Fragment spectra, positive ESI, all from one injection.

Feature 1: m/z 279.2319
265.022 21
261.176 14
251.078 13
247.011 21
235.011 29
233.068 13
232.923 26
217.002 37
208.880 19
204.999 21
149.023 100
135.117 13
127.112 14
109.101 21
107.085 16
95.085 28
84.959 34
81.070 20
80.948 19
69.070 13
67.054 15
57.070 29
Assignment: Ion formula probably C18H31O2+. The spectrum may be mixed. Retention time: 14.1 min. Energy setting: 32.

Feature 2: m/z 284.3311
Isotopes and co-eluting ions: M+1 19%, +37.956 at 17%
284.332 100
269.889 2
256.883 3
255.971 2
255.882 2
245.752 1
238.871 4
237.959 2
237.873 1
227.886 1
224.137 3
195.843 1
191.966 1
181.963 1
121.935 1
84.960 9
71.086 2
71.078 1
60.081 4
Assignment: Fragments with one fitting formula: 71.086 C5H11+, 60.081 C3H10N+. No confident formula. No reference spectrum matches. Retention time: 14.1 min. Energy setting: 32.

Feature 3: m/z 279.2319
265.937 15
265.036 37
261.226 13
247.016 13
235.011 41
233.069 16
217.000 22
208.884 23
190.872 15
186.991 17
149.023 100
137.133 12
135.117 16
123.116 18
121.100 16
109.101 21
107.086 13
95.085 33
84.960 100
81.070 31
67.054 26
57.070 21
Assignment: The ion is C18H31O2+. Much of the strong signal is not assigned to this ion. The spectrum may be mixed. Retention time: 14.2 min. Energy setting: 32.

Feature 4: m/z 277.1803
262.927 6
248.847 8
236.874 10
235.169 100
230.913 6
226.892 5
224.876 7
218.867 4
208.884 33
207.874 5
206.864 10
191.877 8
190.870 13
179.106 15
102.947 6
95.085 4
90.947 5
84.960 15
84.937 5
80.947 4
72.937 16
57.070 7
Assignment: Precursor loses C2H2O to 235.169. Fragments with one fitting formula: 57.070 C4H9+. No confident formula. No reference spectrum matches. The spectrum may be mixed. Retention time: 14.2 min. Energy setting: 32.

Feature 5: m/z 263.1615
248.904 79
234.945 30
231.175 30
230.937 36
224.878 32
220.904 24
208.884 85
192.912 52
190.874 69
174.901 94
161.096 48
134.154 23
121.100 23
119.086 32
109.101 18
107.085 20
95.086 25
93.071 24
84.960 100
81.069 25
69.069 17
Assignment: Likely inorganic or metal-containing ion. The spectrum may be mixed. Retention time: 14.1 min. Energy setting: 32.

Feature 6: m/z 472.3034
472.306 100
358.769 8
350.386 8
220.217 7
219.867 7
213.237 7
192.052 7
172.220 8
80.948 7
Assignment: The ion is C26H43NNaO5+. A better scan would help confirm this. Retention time: 14.2 min. Energy setting: 32.

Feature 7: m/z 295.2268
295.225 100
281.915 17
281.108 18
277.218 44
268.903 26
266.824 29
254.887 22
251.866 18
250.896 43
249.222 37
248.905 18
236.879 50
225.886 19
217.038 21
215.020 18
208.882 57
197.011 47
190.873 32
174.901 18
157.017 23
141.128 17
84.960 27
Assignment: Precursor loses CH2O2 to 249.222. No confident formula. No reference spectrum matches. The spectrum may be mixed. Retention time: 14.1 min. Energy setting: 32.

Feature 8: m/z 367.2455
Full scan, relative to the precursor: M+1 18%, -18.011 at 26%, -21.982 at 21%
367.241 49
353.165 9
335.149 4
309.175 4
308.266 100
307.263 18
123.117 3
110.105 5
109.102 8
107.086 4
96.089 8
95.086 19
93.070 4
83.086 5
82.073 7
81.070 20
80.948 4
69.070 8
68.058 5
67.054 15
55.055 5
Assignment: The ion is C19H36NaO5+. This ion alone may not settle the call. Retention time: 14.1 min. Energy setting: 32.

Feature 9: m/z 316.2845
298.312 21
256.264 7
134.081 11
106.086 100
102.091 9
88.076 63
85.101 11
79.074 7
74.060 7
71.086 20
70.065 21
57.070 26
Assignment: Likely formula C18H37NO3 ([M+H]+, ion C18H38NO3+). The spectrum may be mixed. Retention time: 14.1 min. Energy setting: 32.
Structure candidates for C18H37NO3 [M+H]+, most likely first: N,N-bis(2-hydroxyethyl)tetradecanamide, CCCCCCCCCCCCCC(=O)N(CCO)CCO (0.25) | other (0.75)
Assigned peaks: 57.070 C4H9+ | 70.065 C4H8N+ | 71.086 C5H11+ | 74.060 C3H8NO+ | 85.101 C6H13+ | 88.076 C4H10NO+ | 102.091 C5H12NO+ | 106.086 C4H12NO2+ | 134.081 C5H12NO3+ loss of C13H26 | 256.264 C16H34NO+ loss of C2H4O2

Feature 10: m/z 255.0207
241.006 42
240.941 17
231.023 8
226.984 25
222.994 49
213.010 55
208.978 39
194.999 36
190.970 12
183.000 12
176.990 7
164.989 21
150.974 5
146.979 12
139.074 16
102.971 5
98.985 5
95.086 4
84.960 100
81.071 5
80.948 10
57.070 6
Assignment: Reads as calcium adduct ion (CaC6H15O6S+). The spectrum may be mixed. Retention time: 14.1 min. Energy setting: 32.

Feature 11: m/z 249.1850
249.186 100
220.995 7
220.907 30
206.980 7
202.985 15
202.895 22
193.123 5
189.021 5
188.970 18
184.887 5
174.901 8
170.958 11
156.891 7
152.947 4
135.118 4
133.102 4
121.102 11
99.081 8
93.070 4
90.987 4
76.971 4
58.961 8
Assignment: Ion formula probably C16H25O2+. A better scan would help confirm this. The spectrum may be mixed. Retention time: 14.1 min. Energy setting: 32.

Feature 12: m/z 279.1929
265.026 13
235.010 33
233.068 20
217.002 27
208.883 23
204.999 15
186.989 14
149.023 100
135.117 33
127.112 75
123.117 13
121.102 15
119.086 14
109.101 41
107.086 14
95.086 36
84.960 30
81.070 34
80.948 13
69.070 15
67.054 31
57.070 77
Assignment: Fragments with one fitting formula: 127.112 C8H15O+, 123.117 C9H15+, 109.101 C8H13+, 95.086 C7H11+, 81.070 C6H9+, 69.070 C5H9+, 67.054 C5H7+, 57.070 C4H9+. No confident formula. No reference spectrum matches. The spectrum may be mixed. Retention time: 14.1 min. Energy setting: 32.

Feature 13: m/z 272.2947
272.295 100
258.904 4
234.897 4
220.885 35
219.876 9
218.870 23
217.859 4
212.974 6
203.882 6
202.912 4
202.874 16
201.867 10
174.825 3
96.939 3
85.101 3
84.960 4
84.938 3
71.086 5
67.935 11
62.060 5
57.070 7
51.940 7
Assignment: Ion formula probably C17H38NO+. This spectrum alone may not be enough to confirm it. The spectrum may be mixed. Retention time: 14.1 min. Energy setting: 32.

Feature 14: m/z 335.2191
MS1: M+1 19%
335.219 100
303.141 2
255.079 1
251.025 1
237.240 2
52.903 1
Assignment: Ion formula probably C18H32NaO4+. A better scan would help confirm this. Retention time: 14.1 min. Energy setting: 32.

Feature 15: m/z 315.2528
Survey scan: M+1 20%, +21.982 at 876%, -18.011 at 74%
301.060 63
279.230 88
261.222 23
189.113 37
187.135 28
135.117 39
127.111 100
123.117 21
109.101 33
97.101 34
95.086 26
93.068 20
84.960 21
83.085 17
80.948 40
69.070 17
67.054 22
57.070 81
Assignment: Likely formula C18H34O4 ([M+H]+, ion C18H35O4+). Retention time: 14.1 min. Energy setting: 32.
Assigned peaks: 57.070 C4H9+ | 67.054 C5H7+ | 69.070 C5H9+ | 83.085 C6H11+ | 95.086 C7H11+ | 97.101 C7H13+ | 109.101 C8H13+ | 123.117 C9H15+ loss of C9H20O4 | 127.111 C8H15O+ loss of C10H20O3 | 135.117 C10H15+ loss of C8H20O4 | 189.113 C9H17O4+ loss of C9H18 | 261.222 C18H29O+ loss of 3 H2O

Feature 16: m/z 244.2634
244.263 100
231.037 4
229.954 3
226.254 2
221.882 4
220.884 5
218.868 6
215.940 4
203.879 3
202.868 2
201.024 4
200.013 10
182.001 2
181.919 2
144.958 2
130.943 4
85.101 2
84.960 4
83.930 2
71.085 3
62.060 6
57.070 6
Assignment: Likely formula C15H33NO ([M+H]+, ion C15H34NO+). The spectrum may be mixed. Retention time: 14.1 min. Energy setting: 32.

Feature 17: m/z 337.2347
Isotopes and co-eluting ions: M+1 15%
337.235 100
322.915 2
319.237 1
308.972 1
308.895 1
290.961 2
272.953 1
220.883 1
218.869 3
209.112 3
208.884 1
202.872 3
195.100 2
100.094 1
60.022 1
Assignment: The ion is C18H34NaO4+. This ion alone may not settle the call. Retention time: 14.2 min. Energy setting: 32.

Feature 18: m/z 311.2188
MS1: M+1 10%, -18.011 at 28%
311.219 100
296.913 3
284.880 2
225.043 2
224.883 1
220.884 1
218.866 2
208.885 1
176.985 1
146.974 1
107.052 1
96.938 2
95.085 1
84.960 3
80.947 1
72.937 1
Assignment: Ion formula probably C16H32NaO4+. A better scan would help confirm this. Retention time: 14.1 min. Energy setting: 32.

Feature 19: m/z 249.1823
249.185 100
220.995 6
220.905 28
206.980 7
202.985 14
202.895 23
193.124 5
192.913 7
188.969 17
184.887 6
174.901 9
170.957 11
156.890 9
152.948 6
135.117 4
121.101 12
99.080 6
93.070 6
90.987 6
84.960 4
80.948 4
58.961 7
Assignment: Likely inorganic or metal-containing ion. The spectrum may be mixed. Retention time: 14.1 min. Energy setting: 32.

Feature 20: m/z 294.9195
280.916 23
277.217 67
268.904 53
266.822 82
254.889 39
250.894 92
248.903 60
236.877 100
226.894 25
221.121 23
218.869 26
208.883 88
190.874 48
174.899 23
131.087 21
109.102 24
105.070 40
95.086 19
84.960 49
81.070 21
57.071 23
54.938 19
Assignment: Likely inorganic or metal-containing ion. The spectrum may be mixed. Retention time: 14.2 min. Energy setting: 32.

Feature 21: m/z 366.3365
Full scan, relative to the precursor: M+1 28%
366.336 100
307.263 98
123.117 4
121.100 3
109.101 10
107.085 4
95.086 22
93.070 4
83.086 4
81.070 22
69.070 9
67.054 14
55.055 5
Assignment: Tentatively the lipid FA 18:2 ester of choline (C23H44NO2, [M]+). Retention time: 14.2 min. Energy setting: 32.
Assigned peaks: 55.055 C4H7+ | 67.054 C5H7+ | 69.070 C5H9+ | 81.070 C6H9+ | 83.086 C6H11+ | 95.086 C7H11+ | 109.101 C8H13+ | 123.117 C9H15+ | 307.263 C20H35O2+ loss of C3H9N | 366.336 C23H44NO2+ (precursor)

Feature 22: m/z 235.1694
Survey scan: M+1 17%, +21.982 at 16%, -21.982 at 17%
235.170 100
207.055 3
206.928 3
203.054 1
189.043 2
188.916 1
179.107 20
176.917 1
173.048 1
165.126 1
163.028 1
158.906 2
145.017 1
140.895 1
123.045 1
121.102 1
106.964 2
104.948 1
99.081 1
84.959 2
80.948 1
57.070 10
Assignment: Likely formula C15H22O2 ([M+H]+, ion C15H23O2+). A better scan would help confirm this. Retention time: 14.1 min. Energy setting: 32.
Structure candidates for C15H22O2 [M+H]+, most likely first: Petasol, C=C(C)C1CC2(C)C(=CC1=O)CCC(O)C2C (0.20) | 3,5-Ditert-butyl-4-hydroxybenzaldehyde, CC(C)(C)c1cc(C=O)cc(C(C)(C)C)c1O (0.11) | other (0.69)
Assigned peaks: 57.070 C4H9+ loss of C11H14O2 | 179.107 C11H15O2+ loss of C4H8 | 235.170 C15H23O2+ (precursor)

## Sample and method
Species: Homo sapiens
Acquired on: Thermo Q Exactive HF-X Orbitrap
Run type: standard
Material: NIST SRM 1950 blood plasma
This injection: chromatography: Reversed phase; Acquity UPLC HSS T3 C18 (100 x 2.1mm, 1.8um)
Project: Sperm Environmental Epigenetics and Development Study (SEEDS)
